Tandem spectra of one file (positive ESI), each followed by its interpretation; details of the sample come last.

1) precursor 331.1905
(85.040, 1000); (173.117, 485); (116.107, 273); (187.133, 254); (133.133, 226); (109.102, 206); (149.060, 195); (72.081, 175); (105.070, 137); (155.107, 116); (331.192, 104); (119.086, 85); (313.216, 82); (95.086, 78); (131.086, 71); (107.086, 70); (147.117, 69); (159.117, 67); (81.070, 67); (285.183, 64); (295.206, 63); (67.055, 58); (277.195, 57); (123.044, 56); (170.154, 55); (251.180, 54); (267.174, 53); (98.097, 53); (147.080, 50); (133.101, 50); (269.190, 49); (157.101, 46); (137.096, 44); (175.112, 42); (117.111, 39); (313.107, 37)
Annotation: The ion is C20H27O4+. Elutes at 2.9 min.

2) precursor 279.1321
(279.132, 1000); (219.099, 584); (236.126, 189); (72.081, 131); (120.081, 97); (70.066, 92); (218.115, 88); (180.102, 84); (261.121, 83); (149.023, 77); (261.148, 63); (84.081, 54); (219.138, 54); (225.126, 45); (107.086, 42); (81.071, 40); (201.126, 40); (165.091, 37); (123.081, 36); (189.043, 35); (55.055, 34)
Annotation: Precursor loses H2O to 261.121, HNCO to 236.126. By mass alone: 123.081 C8H11O+, 120.081 C8H10N+, 107.086 C8H11+, 84.081 C5H10N+, 72.081 C4H10N+. Often a marker: 120.081 (phenylalanine immonium); isomers are possible. Elutes at 2.9 min.

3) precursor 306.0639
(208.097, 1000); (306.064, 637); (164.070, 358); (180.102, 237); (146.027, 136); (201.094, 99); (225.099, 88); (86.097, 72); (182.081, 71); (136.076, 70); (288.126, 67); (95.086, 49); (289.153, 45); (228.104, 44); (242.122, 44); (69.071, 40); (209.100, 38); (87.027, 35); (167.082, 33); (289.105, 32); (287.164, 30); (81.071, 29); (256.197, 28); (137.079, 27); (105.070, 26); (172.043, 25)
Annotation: Ranked ion formulas (unconfirmed): C11H16NO7S+ (score 0.78, explains 65%). If right, neutral C11H15NO7S, [M+H]+. Assuming C11H16NO7S+: main product ions: 208.097 C11H14NO3+, 182.081 C9H12NO3+, 180.102 C10H14NO2+, 164.070 C9H10NO2+, 146.027 C5H8NO2S+, 136.076 C8H10NO+, 95.086 C7H11+, 86.097 C5H12N+. Elutes at 2.9 min.

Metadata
Organism or sample type: Rattus norvegicus
Mass spectrometer: Q Exactive
Preparation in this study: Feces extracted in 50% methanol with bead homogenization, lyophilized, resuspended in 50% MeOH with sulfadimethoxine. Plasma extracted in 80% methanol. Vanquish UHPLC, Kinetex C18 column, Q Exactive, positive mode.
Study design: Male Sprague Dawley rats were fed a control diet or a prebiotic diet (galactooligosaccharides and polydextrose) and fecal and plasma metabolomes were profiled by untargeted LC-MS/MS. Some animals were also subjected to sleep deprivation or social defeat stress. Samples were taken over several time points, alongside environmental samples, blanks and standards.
Treatment: prebiotic diet (GOS and polydextrose)
Strain: Sprague Dawley
Material: feces
Method: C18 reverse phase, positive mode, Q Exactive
Extract: methanol-water methanol-water (1:1)
Latitude and longitude as deposited: 42.06 N, 87.67 W
Time: time point 2
Data set: ONR Primary - Stool and Plasma
Repository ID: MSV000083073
